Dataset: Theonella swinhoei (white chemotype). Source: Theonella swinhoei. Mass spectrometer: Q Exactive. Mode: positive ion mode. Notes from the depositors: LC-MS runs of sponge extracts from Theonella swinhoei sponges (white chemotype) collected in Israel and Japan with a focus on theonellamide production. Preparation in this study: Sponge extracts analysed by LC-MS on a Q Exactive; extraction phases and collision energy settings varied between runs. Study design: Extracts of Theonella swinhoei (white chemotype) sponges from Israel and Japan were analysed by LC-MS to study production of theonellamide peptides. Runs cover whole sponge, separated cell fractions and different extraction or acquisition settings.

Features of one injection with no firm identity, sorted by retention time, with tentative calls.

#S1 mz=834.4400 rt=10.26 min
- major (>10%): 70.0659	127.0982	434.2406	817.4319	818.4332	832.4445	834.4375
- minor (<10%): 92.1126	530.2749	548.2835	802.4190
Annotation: Fragments with one fitting formula: 127.0982 C5H11N4+, 70.0659 C4H8N+.

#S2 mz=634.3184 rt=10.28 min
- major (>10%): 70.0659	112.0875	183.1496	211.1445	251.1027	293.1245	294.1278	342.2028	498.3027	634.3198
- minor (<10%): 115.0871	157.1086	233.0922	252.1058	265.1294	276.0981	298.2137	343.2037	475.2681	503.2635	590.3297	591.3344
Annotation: C29H44N7O9+; most likely C29H43N7O9 as [M+H]+. No structure assigned. Likely class: Carboxylic acids and derivatives. Estimated probability 0.75.
Peak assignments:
m/z 634.3198 C29H44N7O9+ precursor
m/z 590.3297 C28H44N7O7+ (loss of CO2)
m/z 503.2635 C24H35N6O6+
m/z 342.2028 C16H28N3O5+
m/z 298.2137 C15H28N3O3+
m/z 276.0981 C13H14N3O4+
m/z 251.1027 C12H15N2O4+
m/z 233.0922 C12H13N2O3+
m/z 211.1445 C11H19N2O2+
m/z 183.1496 C10H19N2O+
m/z 157.1086 C6H13N4O+
m/z 115.0871 C5H11N2O+
m/z 112.0875 C5H10N3+
m/z 70.0659 C4H8N+

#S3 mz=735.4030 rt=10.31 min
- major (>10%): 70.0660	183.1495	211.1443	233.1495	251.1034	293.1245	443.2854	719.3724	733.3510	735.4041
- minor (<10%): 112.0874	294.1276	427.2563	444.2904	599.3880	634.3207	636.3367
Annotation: Fragments with one fitting formula: 112.0874 C5H10N3+, 70.0660 C4H8N+.

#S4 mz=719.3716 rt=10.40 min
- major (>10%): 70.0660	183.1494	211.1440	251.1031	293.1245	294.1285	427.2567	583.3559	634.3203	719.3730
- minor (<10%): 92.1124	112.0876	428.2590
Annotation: Fragments with one fitting formula: 112.0876 C5H10N3+, 70.0660 C4H8N+. Often a marker: 70.0660 (proline immonium); isomers are possible.

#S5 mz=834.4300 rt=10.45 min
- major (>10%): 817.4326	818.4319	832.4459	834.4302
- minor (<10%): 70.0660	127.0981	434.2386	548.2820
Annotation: Fragments with one fitting formula: 127.0981 C5H11N4+, 70.0660 C4H8N+.

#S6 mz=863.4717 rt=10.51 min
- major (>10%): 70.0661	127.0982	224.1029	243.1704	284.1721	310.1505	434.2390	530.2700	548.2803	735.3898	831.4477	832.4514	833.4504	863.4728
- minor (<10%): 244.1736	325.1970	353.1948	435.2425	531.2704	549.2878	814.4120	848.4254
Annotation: Precursor loses CH4O to 831.4477. Fragments with one fitting formula: 127.0982 C5H11N4+, 70.0661 C4H8N+. Often a marker: 70.0661 (proline immonium); isomers are possible.

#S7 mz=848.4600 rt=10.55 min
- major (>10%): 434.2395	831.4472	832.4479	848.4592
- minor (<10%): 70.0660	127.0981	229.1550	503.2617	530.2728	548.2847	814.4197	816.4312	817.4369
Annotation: Fragments with one fitting formula: 127.0981 C5H11N4+, 70.0660 C4H8N+.

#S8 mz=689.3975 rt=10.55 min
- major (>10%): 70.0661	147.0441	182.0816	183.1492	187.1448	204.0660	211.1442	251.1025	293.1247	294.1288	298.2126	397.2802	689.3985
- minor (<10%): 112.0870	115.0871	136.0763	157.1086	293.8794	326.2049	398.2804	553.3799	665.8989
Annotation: Best ion formula, uncertain: C33H53N8O8+. Estimated probability 0.69.
Peak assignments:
m/z 689.3985 C33H53N8O8+ precursor
m/z 326.2049 C11H28N5O6+
m/z 211.1442 C11H19N2O2+
m/z 204.0660 C11H10NO3+
m/z 187.1448 C9H19N2O2+
m/z 183.1492 C10H19N2O+
m/z 182.0816 C9H12NO3+
m/z 157.1086 C6H13N4O+
m/z 147.0441 C9H7O2+
m/z 136.0763 C8H10NO+
m/z 115.0871 C5H11N2O+
m/z 112.0870 C5H10N3+
m/z 70.0661 C4H8N+

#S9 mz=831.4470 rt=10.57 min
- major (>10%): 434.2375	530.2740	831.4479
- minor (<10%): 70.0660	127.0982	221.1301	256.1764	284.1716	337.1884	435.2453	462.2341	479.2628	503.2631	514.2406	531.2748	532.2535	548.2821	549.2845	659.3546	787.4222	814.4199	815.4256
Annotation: Fragments with one fitting formula: 127.0982 C5H11N4+, 70.0660 C4H8N+. Often a marker: 70.0660 (proline immonium); isomers are possible.

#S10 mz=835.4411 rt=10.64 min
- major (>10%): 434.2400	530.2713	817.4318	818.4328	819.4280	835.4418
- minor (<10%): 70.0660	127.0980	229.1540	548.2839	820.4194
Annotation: Precursor loses H2O to 817.4318. Fragments with one fitting formula: 127.0980 C5H11N4+.

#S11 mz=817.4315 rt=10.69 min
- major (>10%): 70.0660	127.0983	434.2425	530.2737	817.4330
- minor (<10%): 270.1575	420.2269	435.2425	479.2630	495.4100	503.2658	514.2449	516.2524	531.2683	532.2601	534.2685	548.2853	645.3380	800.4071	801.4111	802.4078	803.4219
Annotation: Precursor loses NH3 to 800.4071. Fragments with one fitting formula: 127.0983 C5H11N4+, 70.0660 C4H8N+. Often a marker: 70.0660 (proline immonium); isomers are possible.

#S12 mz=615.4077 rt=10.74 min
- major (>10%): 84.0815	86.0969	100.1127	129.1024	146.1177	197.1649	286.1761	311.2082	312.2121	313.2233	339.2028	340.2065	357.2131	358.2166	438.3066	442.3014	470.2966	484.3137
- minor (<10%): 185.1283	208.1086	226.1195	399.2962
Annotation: Fragments with one fitting formula: 100.1127 C6H14N+, 86.0969 C5H12N+, 84.0815 C5H10N+. Often a marker: 84.0815 (lysine or pipecolate immonium); isomers are possible.

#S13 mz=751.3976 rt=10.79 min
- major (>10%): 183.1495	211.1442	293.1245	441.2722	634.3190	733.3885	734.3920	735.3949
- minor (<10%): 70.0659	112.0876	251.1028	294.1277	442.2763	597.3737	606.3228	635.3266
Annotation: Best ion formula, uncertain: C34H55N8O11+. Estimated probability 0.51.
Peak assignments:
m/z 733.3885 C34H53N8O10+ (loss of H2O)
m/z 251.1028 C12H15N2O4+
m/z 211.1442 C11H19N2O2+
m/z 183.1495 C10H19N2O+
m/z 112.0876 C5H10N3+
m/z 70.0659 C4H8N+

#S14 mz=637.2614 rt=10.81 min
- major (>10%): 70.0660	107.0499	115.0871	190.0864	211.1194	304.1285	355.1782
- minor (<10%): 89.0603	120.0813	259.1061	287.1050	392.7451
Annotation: Fragments with one fitting formula: 120.0813 C8H10N+, 115.0871 C5H11N2O+, 107.0499 C7H7O+, 89.0603 C4H9O2+, 70.0660 C4H8N+. Often a marker: 70.0660 (proline immonium); isomers are possible.

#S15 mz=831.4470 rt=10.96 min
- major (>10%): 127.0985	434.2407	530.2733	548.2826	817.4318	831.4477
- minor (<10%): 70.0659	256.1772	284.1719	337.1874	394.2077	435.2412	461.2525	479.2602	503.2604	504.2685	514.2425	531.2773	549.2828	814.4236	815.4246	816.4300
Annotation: Precursor loses NH3 to 814.4236. Fragments with one fitting formula: 127.0985 C5H11N4+, 70.0659 C4H8N+. Often a marker: 70.0659 (proline immonium); isomers are possible.

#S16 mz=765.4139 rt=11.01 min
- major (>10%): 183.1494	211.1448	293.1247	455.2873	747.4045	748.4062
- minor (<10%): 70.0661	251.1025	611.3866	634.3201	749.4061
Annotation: Best ion formula, uncertain: C35H57N8O11+. Another ion of the same compound would help confirm this. Estimated probability 0.71.
Peak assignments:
m/z 747.4045 C35H55N8O10+ (loss of H2O)
m/z 634.3201 C29H44N7O9+
m/z 211.1448 C11H19N2O2+
m/z 183.1494 C10H19N2O+
m/z 70.0661 C4H8N+

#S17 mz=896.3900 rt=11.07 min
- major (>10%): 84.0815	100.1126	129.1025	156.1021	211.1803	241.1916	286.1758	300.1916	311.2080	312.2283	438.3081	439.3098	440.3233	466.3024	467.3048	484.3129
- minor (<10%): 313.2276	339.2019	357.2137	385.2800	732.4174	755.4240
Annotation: Fragments with one fitting formula: 129.1025 C6H13N2O+, 100.1126 C6H14N+, 84.0815 C5H10N+. Often a marker: 84.0815 (lysine or pipecolate immonium); isomers are possible.

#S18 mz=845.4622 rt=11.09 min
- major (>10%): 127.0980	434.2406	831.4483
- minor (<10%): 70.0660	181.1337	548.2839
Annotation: Fragments with one fitting formula: 127.0980 C5H11N4+, 70.0660 C4H8N+.

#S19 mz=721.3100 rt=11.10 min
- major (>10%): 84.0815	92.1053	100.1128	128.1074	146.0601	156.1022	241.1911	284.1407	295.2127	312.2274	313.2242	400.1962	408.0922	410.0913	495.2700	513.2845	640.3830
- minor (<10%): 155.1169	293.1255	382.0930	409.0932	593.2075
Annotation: Fragments with one fitting formula: 128.1074 C7H14NO+, 100.1128 C6H14N+, 84.0815 C5H10N+. Often a marker: 84.0815 (lysine or pipecolate immonium); isomers are possible.

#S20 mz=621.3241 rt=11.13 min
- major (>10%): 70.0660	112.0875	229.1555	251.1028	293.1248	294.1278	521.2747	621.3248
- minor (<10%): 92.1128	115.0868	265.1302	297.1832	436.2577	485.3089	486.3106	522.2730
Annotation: Fragments with one fitting formula: 115.0868 C5H11N2O+, 112.0875 C5H10N3+, 70.0660 C4H8N+. Often a marker: 70.0660 (proline immonium); isomers are possible.

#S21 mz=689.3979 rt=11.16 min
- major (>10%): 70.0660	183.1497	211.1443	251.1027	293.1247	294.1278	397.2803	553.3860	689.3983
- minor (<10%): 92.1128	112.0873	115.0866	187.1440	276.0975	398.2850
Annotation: Best ion formula, uncertain: C33H53N8O8+. Estimated probability 0.69.
Peak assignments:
m/z 689.3983 C33H53N8O8+ precursor
m/z 397.2803 C19H41O8+
m/z 251.1027 C12H15N2O4+
m/z 211.1443 C11H19N2O2+
m/z 187.1440 C9H19N2O2+
m/z 183.1497 C10H19N2O+
m/z 115.0866 C5H11N2O+
m/z 112.0873 C5H10N3+
m/z 70.0660 C4H8N+

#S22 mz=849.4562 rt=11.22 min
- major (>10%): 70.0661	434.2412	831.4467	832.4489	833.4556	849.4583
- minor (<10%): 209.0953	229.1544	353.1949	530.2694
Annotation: Precursor loses H2O to 831.4467. Fragments with one fitting formula: 70.0661 C4H8N+.
